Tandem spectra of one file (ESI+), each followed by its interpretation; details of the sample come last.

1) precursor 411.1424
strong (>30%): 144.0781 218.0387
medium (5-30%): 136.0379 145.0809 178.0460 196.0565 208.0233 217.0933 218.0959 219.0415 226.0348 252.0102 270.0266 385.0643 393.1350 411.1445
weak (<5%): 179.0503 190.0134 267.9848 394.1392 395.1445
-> Precursor loses H2O to 393.1350. Ranked ion formulas (unconfirmed): C15H27N2O9S+, score 0.17. Retention 119 s.

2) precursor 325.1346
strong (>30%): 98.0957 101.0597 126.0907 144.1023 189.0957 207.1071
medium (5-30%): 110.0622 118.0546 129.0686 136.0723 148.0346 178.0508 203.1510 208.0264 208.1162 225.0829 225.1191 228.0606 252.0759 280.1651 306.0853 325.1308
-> Low-mass fragments fit 98.0957 C6H12N+. Retention 120 s.

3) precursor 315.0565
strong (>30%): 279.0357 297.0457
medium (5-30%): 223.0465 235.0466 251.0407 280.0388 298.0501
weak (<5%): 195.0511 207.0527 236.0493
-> Precursor loses H2O to 297.0457, 2 H2O to 279.0357, CH2O2 + H2O to 251.0407. Ranked ion formulas (unconfirmed): C13H10F3N2O4+, score 0.21. Retention 122 s.

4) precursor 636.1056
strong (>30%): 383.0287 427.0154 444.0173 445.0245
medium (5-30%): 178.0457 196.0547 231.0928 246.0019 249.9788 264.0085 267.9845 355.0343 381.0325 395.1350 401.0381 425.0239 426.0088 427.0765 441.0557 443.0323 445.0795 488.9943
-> Ranked ion formulas (unconfirmed): C20H30NO20S+, score 0.30. Retention 122 s.

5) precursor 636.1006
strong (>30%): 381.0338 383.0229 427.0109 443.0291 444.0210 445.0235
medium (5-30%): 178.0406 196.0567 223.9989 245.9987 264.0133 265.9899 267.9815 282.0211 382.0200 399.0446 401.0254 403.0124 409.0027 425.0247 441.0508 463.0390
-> Ranked ion formulas (unconfirmed): C30H22NO15+, score 0.19. Retention 127 s.

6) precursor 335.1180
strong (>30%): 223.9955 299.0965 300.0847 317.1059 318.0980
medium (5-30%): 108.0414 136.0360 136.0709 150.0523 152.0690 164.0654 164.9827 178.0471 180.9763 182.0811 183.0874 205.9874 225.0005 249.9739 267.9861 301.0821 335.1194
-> Precursor loses H2O to 317.1059, 2 H2O to 299.0965. Retention 129 s.

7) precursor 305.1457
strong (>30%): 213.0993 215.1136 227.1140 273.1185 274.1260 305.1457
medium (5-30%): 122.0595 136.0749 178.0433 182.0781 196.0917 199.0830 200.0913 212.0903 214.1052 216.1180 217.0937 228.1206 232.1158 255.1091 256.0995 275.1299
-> Precursor loses CH4O to 273.1185. Ranked ion formulas (unconfirmed): C11H21N4O6+, score 0.74. Top candidate: [M+H]+ of C11H20N4O6. If C11H21N4O6+: peaks explained: 273.1185 C10H17N4O5+, 215.1136 C8H15N4O3+, 213.0993 C8H13N4O3+. Retention 134 s.

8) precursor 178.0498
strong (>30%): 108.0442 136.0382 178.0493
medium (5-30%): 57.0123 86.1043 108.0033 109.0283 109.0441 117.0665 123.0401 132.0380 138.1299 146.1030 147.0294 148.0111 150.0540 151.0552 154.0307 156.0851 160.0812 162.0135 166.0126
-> Precursor loses CO to 150.0540, C2H2O to 136.0382. Peaks explained: 150.0540 C8H8NO2+, 136.0382 C7H6NO2+, 108.0442 C6H6NO+. Ion C9H8NO3+, likely [M+H]+ of C9H7NO3; structure open. Retention 136 s.
Possible structures for C9H9NO4 [M+H-H2O]+ (probability): N-Acetyl Mesalazine, CC(=O)Nc1ccc(O)c(C(=O)O)c1, p=19%; something else, p=81%

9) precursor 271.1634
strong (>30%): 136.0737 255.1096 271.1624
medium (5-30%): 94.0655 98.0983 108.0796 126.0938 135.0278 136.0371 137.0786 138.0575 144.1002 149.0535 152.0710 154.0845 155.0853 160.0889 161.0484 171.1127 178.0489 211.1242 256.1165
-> Low-mass fragments fit 98.0983 C6H12N+. Retention 136 s.

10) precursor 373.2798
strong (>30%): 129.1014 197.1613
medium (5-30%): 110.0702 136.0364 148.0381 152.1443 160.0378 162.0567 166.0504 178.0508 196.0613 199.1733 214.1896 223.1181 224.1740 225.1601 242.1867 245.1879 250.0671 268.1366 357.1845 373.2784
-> Low-mass fragments fit 152.1443 C10H18N+. Retention 137 s.

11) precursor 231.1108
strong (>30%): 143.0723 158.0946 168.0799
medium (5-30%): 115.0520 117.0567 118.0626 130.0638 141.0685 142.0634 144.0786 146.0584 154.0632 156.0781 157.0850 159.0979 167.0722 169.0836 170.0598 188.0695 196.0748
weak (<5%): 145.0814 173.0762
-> Precursor loses C2H5NO2 to 156.0781. [M+H]+ of C13H14N2O2, probably Tetrahydroharman-3-carboxylic acid, CC1NC(C(=O)O)Cc2c1[nH]c1ccccc21. Much of the strong signal is not assigned to this ion. Retention 142 s.

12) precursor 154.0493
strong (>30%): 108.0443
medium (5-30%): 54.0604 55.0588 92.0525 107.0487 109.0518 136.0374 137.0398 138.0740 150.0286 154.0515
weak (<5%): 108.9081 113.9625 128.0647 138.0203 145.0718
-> Precursor loses CH2O2 to 108.0443. Ion C7H8NO3+, likely [M+H]+ of C7H7NO3; structure open. A better scan would help confirm this. Retention 144 s.
Possible structures for C7H7NO3 [M+H]+ (probability): 5-Aminosalicylic acid, Nc1ccc(O)c(C(=O)O)c1, p=15%; O=C1C=CC(CO)=CC1=NO, p=8%; 2-Amino-5-hydroxybenzoic acid, Nc1ccc(O)cc1C(=O)O, p=8%; 3-Hydroxyanthranilic acid, Nc1c(O)cccc1C(=O)O, p=7%; 4-methyl-2-nitrophenol, Cc1ccc(O)c([N+](=O)[O-])c1, p=5%; something else, p=57%

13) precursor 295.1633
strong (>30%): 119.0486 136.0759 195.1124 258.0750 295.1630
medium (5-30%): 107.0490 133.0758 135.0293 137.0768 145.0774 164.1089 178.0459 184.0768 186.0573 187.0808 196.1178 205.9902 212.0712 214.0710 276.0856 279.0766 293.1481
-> Ion formula C15H23N2O4+; adduct and structure open. A better scan would help confirm this. Retention 144 s.

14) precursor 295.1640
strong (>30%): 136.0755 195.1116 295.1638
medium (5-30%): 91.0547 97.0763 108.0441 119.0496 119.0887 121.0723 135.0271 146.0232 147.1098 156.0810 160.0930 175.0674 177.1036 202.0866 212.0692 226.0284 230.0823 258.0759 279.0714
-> Likely H-Tyr-Leu-OH, CC(C)CC(NC(=O)C(N)Cc1ccc(O)cc1)C(=O)O or a close isomer (C15H22N2O4, [M+H]+). A better scan would help confirm this. Retention 146 s.

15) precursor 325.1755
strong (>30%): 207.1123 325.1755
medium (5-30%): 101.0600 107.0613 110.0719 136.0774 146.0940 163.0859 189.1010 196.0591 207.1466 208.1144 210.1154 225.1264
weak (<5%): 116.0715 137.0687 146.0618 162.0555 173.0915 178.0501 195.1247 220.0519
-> Best ion formula, uncertain: C16H25N2O5+. Retention 149 s.

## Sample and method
Species: Homo sapiens
Acquired on: maXis
Study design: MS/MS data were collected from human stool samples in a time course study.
Material: stool
Method: maXis instrument, MS/MS
Study: Human Stool Study from Human Stool
